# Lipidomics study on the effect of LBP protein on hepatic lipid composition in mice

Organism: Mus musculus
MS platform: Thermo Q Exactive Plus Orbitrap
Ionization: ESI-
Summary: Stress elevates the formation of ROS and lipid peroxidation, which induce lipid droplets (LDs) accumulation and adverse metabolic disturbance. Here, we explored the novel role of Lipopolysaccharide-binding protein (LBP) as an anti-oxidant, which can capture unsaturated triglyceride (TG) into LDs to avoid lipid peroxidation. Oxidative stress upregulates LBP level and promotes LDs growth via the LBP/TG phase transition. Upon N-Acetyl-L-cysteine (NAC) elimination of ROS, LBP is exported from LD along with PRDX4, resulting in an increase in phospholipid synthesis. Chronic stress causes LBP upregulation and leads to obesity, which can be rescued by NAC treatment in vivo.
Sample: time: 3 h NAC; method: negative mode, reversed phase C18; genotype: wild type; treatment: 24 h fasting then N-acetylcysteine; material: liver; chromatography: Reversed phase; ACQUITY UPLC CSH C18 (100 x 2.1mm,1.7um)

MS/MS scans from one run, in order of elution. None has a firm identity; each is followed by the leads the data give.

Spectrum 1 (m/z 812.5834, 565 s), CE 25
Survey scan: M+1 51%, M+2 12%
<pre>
{78.9579, 137}
{152.9950, 322} "C3H6O5P-"
{259.2430, 46} "C19H31-"
{279.2328, 766} "C18H31O2-"
{281.2483, 36}
{283.2642, 644} "C18H35O2-"
{284.2676, 81}
{301.2190, 31}
{303.2329, 955} "C20H31O2-"
{304.2356, 38}
{305.2480, 224} "C20H33O2-"
{419.2571, 459} "C21H40O6P-"
{420.2630, 45}
{421.2635, 29}
{437.2675, 181} "C21H42O7P-"
{441.2407, 82} "C23H38O6P-"
{448.3206, 37}
{466.3300, 133} "C23H49NO6P-"
{472.3185, 23}
{490.3298, 69} "C25H49NO6P-"
{725.5117, 671} "C41H74O8P- (C4H9NO lost)"
{752.5607, 1000} "C43H79NO7P- (C2H4O2 lost)"
</pre>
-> Likely formula C44H82NO7P ([M+HCOO]-, ion C45H83NO9P-). Estimated probability 0.74.

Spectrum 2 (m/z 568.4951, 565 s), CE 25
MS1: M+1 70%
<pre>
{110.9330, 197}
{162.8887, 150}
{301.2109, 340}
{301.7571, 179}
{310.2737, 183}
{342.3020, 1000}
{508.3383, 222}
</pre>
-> Best ion formula, uncertain: C34H66NO5-.

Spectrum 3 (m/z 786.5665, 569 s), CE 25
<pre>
{78.9580, 85}
{83.9877, 10}
{152.9951, 167} "C3H6O5P-"
{244.0598, 11}
{255.2332, 25}
{279.2330, 1000} "C18H31O2-"
{281.2486, 63} "C18H33O2-"
{283.2650, 329}
{301.2055, 17}
{327.2348, 48}
{415.2219, 60}
{417.2427, 44} "C28H33O3-"
{419.2574, 249} "C21H40O6P-"
{437.2673, 123} "C21H42O7P-"
{446.3050, 26}
{464.3128, 94}
{699.4987, 382} "C42H70NO5P-•"
{726.5449, 461} "C41H77NO7P- (C2H4O2 lost)"
</pre>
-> Best ion formula, uncertain: C43H81NO9P-. Estimated probability 0.56. The spectrum may be mixed.

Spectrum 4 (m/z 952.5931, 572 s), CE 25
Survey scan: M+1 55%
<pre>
{93.9787, 15}
{122.0002, 17}
{151.1064, 17}
{152.9943, 89}
{229.1949, 39}
{283.2374, 108}
{283.2698, 375}
{301.2252, 106}
{327.1985, 15}
{327.2324, 815} "C22H31O2-"
{419.2569, 99} "C21H40O6P-"
{446.8398, 17}
{462.3000, 70} "C30H40NO3-"
{463.2296, 25}
{480.3081, 136} "C23H47NO7P-"
{790.5388, 1000} "C45H77NO8P-"
{832.5445, 34}
{862.5599, 25}
{952.5925, 718} "precursor"
</pre>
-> Best ion formula, uncertain: C51H87NO13P-. Estimated probability 0.58.
Candidates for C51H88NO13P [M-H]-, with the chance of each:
- CCC=CCC=CCC=CCC=CCC=CCC=CCCC(=O)OC(COC(=O)CCCCCCCCCCCCCCCCC)COP(=O)(O)OCCNCC1(O)OCC(O)C(O)C1O 50%
- none of these 50%

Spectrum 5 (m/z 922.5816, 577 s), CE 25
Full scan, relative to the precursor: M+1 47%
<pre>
{78.9578, 19}
{112.9846, 17}
{122.0003, 23}
{140.0108, 37}
{152.9951, 89} "C3H6O5P-"
{196.0369, 20}
{229.1955, 43} "C17H25-"
{283.2382, 153}
{283.2705, 467}
{301.2459, 17}
{327.2328, 962} "C22H31O2-"
{419.2564, 100} "C21H40O6P-"
{462.2949, 46}
{463.2257, 29}
{480.3080, 125} "C23H47NO7P-"
{522.3186, 20}
{612.3538, 23}
{790.5396, 700} "C45H77NO8P-"
{832.5515, 207} "C47H79NO9P- (C3H6O3 lost)"
{862.5609, 36}
{904.5697, 34}
{922.5824, 1000} "precursor"
</pre>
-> A weak lead: PS 42:6, C48H82NO10P, [M+CH3COO]-. Estimated probability 0.61.

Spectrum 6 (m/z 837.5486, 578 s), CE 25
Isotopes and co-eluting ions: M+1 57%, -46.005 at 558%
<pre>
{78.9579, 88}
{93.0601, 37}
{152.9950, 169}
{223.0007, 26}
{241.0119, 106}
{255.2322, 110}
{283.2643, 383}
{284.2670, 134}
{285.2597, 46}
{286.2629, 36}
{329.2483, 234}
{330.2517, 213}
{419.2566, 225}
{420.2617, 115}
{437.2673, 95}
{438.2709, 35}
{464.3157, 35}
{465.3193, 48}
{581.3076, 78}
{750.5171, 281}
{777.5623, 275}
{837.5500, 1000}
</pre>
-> The ion is C46H79NO10P-. What was isolated is the M+1 isotope of that ion. Estimated probability 0.98.

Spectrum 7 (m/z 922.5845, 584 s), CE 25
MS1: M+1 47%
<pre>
{92.0090, 41}
{112.9846, 451}
{144.9011, 58}
{152.9944, 95}
{163.0025, 47}
{229.1977, 69}
{283.2363, 120}
{283.2701, 399}
{301.2180, 142}
{327.2330, 814} "C22H31O2-"
{419.2574, 66} "C21H40O6P-"
{474.3134, 44} "C28H45NO3P-"
{480.3082, 85} "C23H47NO7P-"
{790.5386, 724} "C45H77NO8P-"
{832.5499, 146} "C47H79NO9P- (C3H6O3 lost)"
{922.5840, 1000} "precursor"
</pre>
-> A weak lead: PS 42:6, C48H82NO10P, [M+CH3COO]-. Estimated probability 0.60.

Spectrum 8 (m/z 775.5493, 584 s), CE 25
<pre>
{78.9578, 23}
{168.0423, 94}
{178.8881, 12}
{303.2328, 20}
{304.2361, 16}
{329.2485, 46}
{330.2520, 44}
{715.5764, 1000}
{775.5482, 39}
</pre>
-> The ion is C42H80O10P-. This scan alone may not settle the call. The spectrum may be mixed.

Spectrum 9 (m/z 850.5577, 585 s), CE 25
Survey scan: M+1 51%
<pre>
{152.9946, 44}
{168.0431, 52} "C4H11NO4P-"
{229.1954, 54} "C17H25-"
{255.2331, 691} "C16H31O2-"
{279.2342, 45}
{281.2477, 144} "C18H33O2-"
{283.2412, 315}
{297.2781, 39}
{301.2059, 125}
{301.2471, 62}
{303.2328, 94} "C20H31O2-"
{327.2329, 971} "C22H31O2-"
{329.2489, 409} "C22H33O2-"
{478.3311, 64}
{480.3058, 174}
{744.5585, 187}
{790.5447, 1000}
</pre>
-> The ion is C47H81NO10P-. Likely class: Glycerophospholipids. Estimated probability 0.99.

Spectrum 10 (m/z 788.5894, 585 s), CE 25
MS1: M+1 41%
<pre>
{89.0233, 207}
{101.0235, 191} "C4H5O3-"
{113.0233, 62}
{119.0340, 95} "C4H7O4-"
{143.0344, 28}
{161.0443, 32}
{179.0554, 59} "C6H11O6-"
{196.0382, 26}
{279.2334, 148} "C18H31O2-"
{281.2483, 239} "C18H33O2-"
{283.2390, 100}
{299.2597, 31}
{301.2239, 54}
{327.2330, 317} "C22H31O2-"
{419.2565, 30}
{478.2950, 61}
{562.5211, 360} "C36H68NO3-"
{580.5328, 61}
{701.5074, 55}
{728.5609, 86}
{742.5850, 1000} "C42H80NO9- (CH2O2 lost)"
{742.7404, 31}
</pre>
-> Best ion formula, uncertain: C43H82NO11-. Estimated probability 0.74.

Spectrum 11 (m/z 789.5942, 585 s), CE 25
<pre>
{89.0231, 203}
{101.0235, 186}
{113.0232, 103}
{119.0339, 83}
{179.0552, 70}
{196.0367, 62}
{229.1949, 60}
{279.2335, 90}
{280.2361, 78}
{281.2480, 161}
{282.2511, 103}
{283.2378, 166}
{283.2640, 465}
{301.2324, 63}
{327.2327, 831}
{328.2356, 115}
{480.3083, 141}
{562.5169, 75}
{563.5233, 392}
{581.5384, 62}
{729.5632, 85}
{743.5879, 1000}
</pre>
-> Best ion formula, uncertain: C43H82NO11-. What was isolated is the M+1 isotope of that ion.

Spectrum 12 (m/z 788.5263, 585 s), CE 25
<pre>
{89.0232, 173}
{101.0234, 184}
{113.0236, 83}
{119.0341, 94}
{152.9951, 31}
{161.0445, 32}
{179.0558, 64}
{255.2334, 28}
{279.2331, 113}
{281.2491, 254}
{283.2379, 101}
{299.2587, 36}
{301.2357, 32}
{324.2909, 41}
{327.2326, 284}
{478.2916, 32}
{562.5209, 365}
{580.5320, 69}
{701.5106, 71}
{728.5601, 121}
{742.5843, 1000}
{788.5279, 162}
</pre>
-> The ion is C45H75NO8P-. This scan alone may not settle the call. The spectrum may be mixed.

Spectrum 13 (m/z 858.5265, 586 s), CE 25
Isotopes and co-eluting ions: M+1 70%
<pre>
{140.0109, 51}
{196.0372, 32}
{229.1954, 49} "C17H25-"
{283.2364, 115}
{283.2693, 569}
{284.2678, 115}
{285.2703, 92}
{286.2730, 33}
{301.2139, 25}
{303.2330, 173} "C20H31O2-"
{304.2362, 296}
{305.2394, 211}
{306.2423, 109}
{307.2436, 25}
{327.2328, 940} "C22H31O2-"
{462.2968, 34}
{480.3088, 170}
{510.3495, 26}
{790.5406, 1000} "C45H77NO8P- (CHNaO2 lost)"
{796.5811, 42}
{797.5765, 42}
{798.5823, 361}
</pre>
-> Likely the lipid PE 40:6 (C45H78NO8P, [M-H+HCOONa]-). This ion alone may not settle the call. Estimated probability 0.89.

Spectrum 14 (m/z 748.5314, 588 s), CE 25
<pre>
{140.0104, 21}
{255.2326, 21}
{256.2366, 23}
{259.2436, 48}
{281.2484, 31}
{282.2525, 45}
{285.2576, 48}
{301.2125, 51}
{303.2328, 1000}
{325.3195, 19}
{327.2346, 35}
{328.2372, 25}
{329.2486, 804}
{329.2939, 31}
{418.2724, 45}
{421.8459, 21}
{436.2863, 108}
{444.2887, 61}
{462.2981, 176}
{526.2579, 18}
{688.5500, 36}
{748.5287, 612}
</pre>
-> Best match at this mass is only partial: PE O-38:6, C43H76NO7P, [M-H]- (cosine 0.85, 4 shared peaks). No formula scored well.

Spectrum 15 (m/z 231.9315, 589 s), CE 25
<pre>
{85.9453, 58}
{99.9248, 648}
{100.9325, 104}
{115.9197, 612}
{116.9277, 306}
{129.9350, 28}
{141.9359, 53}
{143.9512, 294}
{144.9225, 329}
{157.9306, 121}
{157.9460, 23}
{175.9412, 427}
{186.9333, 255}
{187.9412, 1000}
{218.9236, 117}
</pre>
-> Reads as inorganic or metal-containing ion. Estimated probability 0.80.

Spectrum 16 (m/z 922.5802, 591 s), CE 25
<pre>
{111.1159, 21}
{112.9846, 1000} "C2H2NaO4-"
{251.1545, 20}
{283.2661, 39}
{301.2294, 61}
{327.2307, 117}
{365.1182, 22}
{484.4644, 24}
{717.9316, 31}
{790.5449, 58}
{794.5658, 25}
{922.5764, 91} "precursor"
</pre>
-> Best ion formula, uncertain: C48H86NNaO12P-. This ion alone may not settle the call. Estimated probability 0.75.

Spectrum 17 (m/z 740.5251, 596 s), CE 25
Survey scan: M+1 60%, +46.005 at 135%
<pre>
{110.1009, 41}
{255.2337, 88} "C16H31O2-"
{263.7892, 37}
{277.2187, 169}
{279.2329, 1000} "C18H31O2-"
{279.2665, 63}
{281.2482, 350} "C18H33O2-"
{283.2628, 52}
{301.2259, 65}
{304.2375, 81}
{305.2493, 186} "C20H33O2-"
{400.3543, 46}
{740.5264, 354} "precursor"
</pre>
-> A weak lead: PE 36:3, C41H76NO8P, [M-H]-. Estimated probability 0.50.

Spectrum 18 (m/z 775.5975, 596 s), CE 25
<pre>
{78.9582, 42} "O3P-"
{152.9951, 83} "C3H6O5P-"
{168.0426, 104} "C4H11NO4P-"
{171.0058, 29}
{178.8896, 12}
{193.8818, 11}
{255.2335, 62} "C16H31O2-"
{281.2485, 1000} "C18H33O2-"
{283.2643, 332} "C18H35O2-"
{303.2338, 12}
{309.2800, 145} "C20H37O2-"
{329.2488, 42} "C22H33O2-"
{330.2524, 49}
{355.2647, 67} "C24H35O2-"
{356.2679, 74}
{419.2573, 41} "C21H40O6P-"
{436.2838, 14}
{437.2849, 13}
{491.2804, 13}
{493.2928, 29}
{511.3031, 49}
{715.5767, 929} "C40H80N2O6P- (C2H4O2 lost)"
</pre>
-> Likely the lipid SM 36:1;O2 (C41H83N2O6P, [M+HCOO]-). Estimated probability 0.80. The spectrum may be mixed.

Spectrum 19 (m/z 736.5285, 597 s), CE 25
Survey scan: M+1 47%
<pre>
{140.0110, 18}
{185.2109, 11}
{205.1936, 21}
{213.8311, 11}
{259.2426, 69} "C19H31-"
{301.2157, 68}
{303.2010, 14}
{303.2328, 1000} "C20H31O2-"
{355.7184, 12}
{432.2890, 49} "C22H43NO5P-"
{450.2986, 159} "C22H45NO6P-"
{657.1532, 13}
{667.7789, 13}
{736.5297, 303} "precursor"
</pre>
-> Best ion formula, uncertain: C42H75NO7P-.

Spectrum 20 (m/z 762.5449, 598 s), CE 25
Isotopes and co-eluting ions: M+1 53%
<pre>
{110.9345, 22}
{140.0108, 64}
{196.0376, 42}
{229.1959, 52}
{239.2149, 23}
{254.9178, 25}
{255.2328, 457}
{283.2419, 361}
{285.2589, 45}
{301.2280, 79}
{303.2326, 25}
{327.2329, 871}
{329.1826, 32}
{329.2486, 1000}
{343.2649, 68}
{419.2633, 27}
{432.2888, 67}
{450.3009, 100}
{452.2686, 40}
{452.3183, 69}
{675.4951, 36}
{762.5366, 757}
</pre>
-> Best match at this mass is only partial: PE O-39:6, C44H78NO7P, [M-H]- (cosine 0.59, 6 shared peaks). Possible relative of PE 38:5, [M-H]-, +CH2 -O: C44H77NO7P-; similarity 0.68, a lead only. No formula scored well.

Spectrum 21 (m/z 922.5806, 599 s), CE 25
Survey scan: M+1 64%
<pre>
{112.9846, 1000} "C2H2NaO4-"
{190.8866, 73}
{198.8720, 76}
{221.8682, 71}
{301.2106, 204}
{327.2336, 154} "C22H31O2-"
{790.2566, 83}
{790.5345, 121} "C43H78NNaO8P-"
{919.9253, 87}
</pre>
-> Best ion formula, uncertain: C48H86NNaO12P-. This ion alone may not settle the call. Estimated probability 0.51.

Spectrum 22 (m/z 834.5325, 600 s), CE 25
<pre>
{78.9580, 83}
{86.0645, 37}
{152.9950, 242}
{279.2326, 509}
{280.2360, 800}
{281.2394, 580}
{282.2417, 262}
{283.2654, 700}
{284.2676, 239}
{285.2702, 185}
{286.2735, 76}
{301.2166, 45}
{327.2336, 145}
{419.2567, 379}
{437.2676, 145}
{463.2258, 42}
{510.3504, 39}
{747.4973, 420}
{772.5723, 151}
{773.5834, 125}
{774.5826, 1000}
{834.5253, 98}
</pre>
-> The ion is C46H77NO10P-. This scan alone may not settle the call. The spectrum may be mixed.
